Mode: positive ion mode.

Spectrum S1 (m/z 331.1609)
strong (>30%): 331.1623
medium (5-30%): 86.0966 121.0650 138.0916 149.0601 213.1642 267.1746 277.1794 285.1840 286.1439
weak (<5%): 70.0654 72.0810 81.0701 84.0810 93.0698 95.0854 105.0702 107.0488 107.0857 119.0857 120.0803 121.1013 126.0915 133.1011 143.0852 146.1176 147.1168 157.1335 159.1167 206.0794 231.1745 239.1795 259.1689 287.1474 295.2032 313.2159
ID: Fragments with one fitting formula: 159.1167 C12H15+, 147.1168 C11H15+, 143.0852 C11H11+, 133.1011 C10H13+, 121.1013 C9H13+, 120.0803 C8H10N+, 119.0857 C9H11+, 107.0857 C8H11+, 105.0702 C8H9+, 95.0854 C7H11+, 93.0698 C7H9+, 86.0966 C5H12N+, 84.0810 C5H10N+, 81.0701 C6H9+, 72.0810 C4H10N+, 70.0654 C4H8N+. RT 2.8 min.

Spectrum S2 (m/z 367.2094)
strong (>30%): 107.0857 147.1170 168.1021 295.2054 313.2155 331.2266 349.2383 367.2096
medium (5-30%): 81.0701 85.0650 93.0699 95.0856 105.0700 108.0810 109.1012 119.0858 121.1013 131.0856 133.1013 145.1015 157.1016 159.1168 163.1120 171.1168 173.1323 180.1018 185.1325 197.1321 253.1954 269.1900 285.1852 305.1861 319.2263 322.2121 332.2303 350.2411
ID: Tentative composition C20H31O6+. A better scan would help confirm this. RT 2.9 min.

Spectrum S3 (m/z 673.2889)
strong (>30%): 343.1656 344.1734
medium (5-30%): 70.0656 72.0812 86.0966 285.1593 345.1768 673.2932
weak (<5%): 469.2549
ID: Fragments with one fitting formula: 86.0966 C5H12N+, 72.0812 C4H10N+, 70.0656 C4H8N+. RT 2.9 min.

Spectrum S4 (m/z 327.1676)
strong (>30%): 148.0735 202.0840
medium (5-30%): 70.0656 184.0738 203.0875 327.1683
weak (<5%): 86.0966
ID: Tentative composition C17H24N2NaO3+. RT 2.8 min.
Peak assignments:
70.0656 C4H8N+
86.0966 C5H12N+
148.0735 C7H11NNaO+
184.0738 C10H11NNaO+
202.0840 C10H13NNaO2+
327.1683 C17H24N2NaO3+ precursor

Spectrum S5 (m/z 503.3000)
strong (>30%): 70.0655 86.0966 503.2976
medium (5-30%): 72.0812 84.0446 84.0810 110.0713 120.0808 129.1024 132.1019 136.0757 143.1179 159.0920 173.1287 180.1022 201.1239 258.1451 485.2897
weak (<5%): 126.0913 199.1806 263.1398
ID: Fragments with one fitting formula: 159.0920 C10H11N2+, 120.0808 C8H10N+, 86.0966 C5H12N+, 84.0810 C5H10N+, 84.0446 C4H6NO+, 72.0812 C4H10N+, 70.0655 C4H8N+. RT 2.8 min.

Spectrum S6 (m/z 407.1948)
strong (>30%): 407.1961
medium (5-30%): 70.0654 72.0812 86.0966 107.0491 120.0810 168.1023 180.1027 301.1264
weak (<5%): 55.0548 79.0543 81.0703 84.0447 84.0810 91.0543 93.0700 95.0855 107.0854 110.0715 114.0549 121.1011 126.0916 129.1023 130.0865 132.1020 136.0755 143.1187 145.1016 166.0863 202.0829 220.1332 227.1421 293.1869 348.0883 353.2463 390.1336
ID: Tentative composition C22H28N2NaO4+. Another ion of the same compound would help confirm this. RT 2.9 min.
Peak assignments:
55.0548 C4H7+
70.0654 C4H8N+
72.0812 C4H10N+
79.0543 C6H7+
81.0703 C6H9+
84.0447 C4H6NO+
84.0810 C5H10N+
86.0966 C5H12N+
91.0543 C7H7+
93.0700 C7H9+
95.0855 C7H11+
107.0491 C7H7O+
107.0854 C8H11+
114.0549 C5H8NO2+
120.0810 C8H10N+
121.1011 C9H13+
126.0916 C7H12NO+
129.1023 C6H13N2O+
130.0865 C6H12NO2+
132.1020 C6H14NO2+
136.0755 C8H10NO+
143.1187 C7H15N2O+
145.1016 C11H13+
166.0863 C9H12NO2+
168.1023 C9H14NO2+
180.1027 C10H14NO2+
202.0829 C10H13NNaO2+
220.1332 C13H18NO2+
407.1961 C22H28N2NaO4+ precursor

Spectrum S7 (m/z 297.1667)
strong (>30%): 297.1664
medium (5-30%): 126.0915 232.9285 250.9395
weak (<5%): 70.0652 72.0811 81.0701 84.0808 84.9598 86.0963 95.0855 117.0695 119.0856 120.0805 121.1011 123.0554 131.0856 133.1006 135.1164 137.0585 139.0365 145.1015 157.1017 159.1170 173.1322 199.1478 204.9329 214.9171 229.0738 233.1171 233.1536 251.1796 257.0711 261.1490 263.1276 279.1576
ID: Losses from the precursor: H2O to 279.1576. Fragments with one fitting formula: 173.1322 C13H17+, 159.1170 C12H15+, 157.1017 C12H13+, 145.1015 C11H13+, 135.1164 C10H15+, 133.1006 C10H13+, 131.0856 C10H11+, 121.1011 C9H13+, 120.0805 C8H10N+, 119.0856 C9H11+, 117.0695 C9H9+, 95.0855 C7H11+, 86.0963 C5H12N+, 84.0808 C5H10N+, 81.0701 C6H9+, 72.0811 C4H10N+, 70.0652 C4H8N+. RT 2.9 min.

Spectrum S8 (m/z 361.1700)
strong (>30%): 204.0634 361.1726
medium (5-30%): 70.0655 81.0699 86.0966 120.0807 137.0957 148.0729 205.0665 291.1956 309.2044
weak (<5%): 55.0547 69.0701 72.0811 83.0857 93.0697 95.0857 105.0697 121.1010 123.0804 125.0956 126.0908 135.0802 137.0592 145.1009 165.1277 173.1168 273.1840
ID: Ranked ion formulas (unconfirmed): C18H25N4O2S+, score 0.20. Fragments with one fitting formula: 121.1010 C9H13+, 120.0807 C8H10N+, 86.0966 C5H12N+, 83.0857 C6H11+, 81.0699 C6H9+, 70.0655 C4H8N+, 55.0547 C4H7+. RT 2.9 min.

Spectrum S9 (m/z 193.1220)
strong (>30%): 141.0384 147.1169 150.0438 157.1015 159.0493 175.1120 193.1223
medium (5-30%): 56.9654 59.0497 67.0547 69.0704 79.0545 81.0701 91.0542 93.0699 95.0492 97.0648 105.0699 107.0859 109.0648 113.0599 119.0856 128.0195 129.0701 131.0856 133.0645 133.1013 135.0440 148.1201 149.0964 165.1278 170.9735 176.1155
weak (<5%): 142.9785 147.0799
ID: The ion is C12H17O2+. RT 2.8 min.
Peak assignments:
59.0497 C3H7O+
67.0547 C5H7+
69.0704 C5H9+
79.0545 C6H7+
81.0701 C6H9+
91.0542 C7H7+
93.0699 C7H9+
95.0492 C6H7O+
97.0648 C6H9O+
105.0699 C8H9+
107.0859 C8H11+
109.0648 C7H9O+
113.0599 C6H9O2+
119.0856 C9H11+
129.0701 C10H9+
131.0856 C10H11+
133.0645 C9H9O+
133.1013 C10H13+
135.0440 C8H7O2+
147.0799 C10H11O+
147.1169 C11H15+
149.0964 C10H13O+
157.1015 C12H13+
165.1278 C11H17O+
175.1120 C12H15O+
193.1223 C12H17O2+ precursor

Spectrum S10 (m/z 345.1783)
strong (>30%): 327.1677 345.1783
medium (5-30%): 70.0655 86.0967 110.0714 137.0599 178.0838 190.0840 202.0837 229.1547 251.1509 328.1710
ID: Losses from the precursor: H2O to 327.1677. Fragments with one fitting formula: 86.0967 C5H12N+, 70.0655 C4H8N+. RT 2.9 min.

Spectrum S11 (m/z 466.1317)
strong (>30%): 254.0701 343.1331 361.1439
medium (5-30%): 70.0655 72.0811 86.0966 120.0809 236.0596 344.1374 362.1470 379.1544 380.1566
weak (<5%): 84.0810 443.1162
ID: Ranked ion formulas (unconfirmed): C17H28N3O8S2+, score 0.15. Fragments with one fitting formula: 120.0809 C8H10N+, 86.0966 C5H12N+, 72.0811 C4H10N+, 70.0655 C4H8N+. RT 2.8 min.

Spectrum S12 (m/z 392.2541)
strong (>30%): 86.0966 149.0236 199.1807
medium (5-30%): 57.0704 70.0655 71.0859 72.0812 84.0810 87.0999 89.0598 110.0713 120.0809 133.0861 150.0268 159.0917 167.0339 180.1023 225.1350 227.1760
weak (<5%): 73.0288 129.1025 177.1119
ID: Tentatively Leu-Leu-Phe, CC(C)CC(N)C(=O)NC(CC(C)C)C(=O)NC(Cc1ccccc1)C(=O)O or a related isomer (C21H33N3O4, [M+H]+). Class: Polypeptides. RT 2.8 min.
Chance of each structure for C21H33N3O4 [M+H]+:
Leu-Leu-Phe, CC(C)CC(N)C(=O)NC(CC(C)C)C(=O)NC(Cc1ccccc1)C(=O)O, p=0.10
Leu-Ile-Phe, CCC(C)C(NC(=O)C(N)CC(C)C)C(=O)NC(Cc1ccccc1)C(=O)O, p=0.04
none of these, p=0.86
Peak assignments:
57.0704 C4H9+
70.0655 C4H8N+
71.0859 C5H11+
72.0812 C4H10N+
73.0288 C3H5O2+
84.0810 C5H10N+
86.0966 C5H12N+
110.0713 C5H8N3+
120.0809 C8H10N+
129.1025 C6H13N2O+
149.0236 C8H5O3+
159.0917 C10H11N2+
167.0339 C8H7O4+
180.1023 C10H14NO2+
199.1807 C11H23N2O+
227.1760 C12H23N2O2+

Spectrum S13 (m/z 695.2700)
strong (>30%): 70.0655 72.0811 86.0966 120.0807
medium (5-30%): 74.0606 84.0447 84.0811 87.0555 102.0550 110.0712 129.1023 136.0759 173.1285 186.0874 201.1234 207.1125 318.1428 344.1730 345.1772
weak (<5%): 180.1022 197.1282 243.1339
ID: Fragments with one fitting formula: 120.0807 C8H10N+, 110.0712 C5H8N3+, 102.0550 C4H8NO2+, 87.0555 C3H7N2O+, 86.0966 C5H12N+, 84.0811 C5H10N+, 84.0447 C4H6NO+, 74.0606 C3H8NO+, 72.0811 C4H10N+, 70.0655 C4H8N+. RT 2.9 min.

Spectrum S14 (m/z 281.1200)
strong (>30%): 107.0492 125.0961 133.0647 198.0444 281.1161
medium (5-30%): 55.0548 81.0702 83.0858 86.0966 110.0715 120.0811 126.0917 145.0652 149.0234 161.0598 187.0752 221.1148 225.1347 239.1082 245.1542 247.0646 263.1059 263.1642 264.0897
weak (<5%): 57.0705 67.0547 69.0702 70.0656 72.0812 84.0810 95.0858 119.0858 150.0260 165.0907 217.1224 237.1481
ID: Fragments with one fitting formula: 119.0858 C9H11+, 95.0858 C7H11+, 83.0858 C6H11+, 81.0702 C6H9+, 70.0656 C4H8N+, 57.0705 C4H9+, 55.0548 C4H7+. RT 2.8 min.

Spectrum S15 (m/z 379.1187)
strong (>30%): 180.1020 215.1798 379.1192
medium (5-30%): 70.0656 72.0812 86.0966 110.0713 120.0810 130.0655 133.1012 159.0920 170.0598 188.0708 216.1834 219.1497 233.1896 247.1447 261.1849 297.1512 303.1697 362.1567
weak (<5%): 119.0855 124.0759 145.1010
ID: Fragments with one fitting formula: 159.0920 C10H11N2+, 133.1012 C10H13+, 130.0655 C9H8N+, 120.0810 C8H10N+, 86.0966 C5H12N+, 72.0812 C4H10N+, 70.0656 C4H8N+. RT 2.7 min.

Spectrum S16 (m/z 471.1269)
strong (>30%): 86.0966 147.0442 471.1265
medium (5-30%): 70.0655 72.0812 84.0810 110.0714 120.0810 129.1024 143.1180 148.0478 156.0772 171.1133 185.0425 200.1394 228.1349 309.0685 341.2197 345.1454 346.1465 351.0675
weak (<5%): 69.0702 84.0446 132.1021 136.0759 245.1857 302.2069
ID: Fragments with one fitting formula: 120.0810 C8H10N+, 86.0966 C5H12N+, 84.0810 C5H10N+, 72.0812 C4H10N+, 70.0655 C4H8N+. RT 2.8 min.

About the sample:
Species: Rattus norvegicus
Mass spectrometer: Q Exactive
Study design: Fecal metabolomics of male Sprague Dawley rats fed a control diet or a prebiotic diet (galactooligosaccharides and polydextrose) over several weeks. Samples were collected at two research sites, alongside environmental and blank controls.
This injection: material: feces
Title: ONR RatStudy
Keywords: Sleep Deprivation
